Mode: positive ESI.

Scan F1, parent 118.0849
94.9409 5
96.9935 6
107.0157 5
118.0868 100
Reads as inorganic or metal-containing ion. A better scan would help confirm this. Estimated probability 0.72. It comes off at 10.4 min.

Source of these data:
Sample origin: Citrus sinensis
Mass spectrometer: maXis 4G
Preparation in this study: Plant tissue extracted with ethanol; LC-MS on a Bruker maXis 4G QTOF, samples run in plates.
Strain: Temple
Hlb disease rating: 3
Genotype: rootstock: Cleopatra Mandarin
Material: Leaf
Title: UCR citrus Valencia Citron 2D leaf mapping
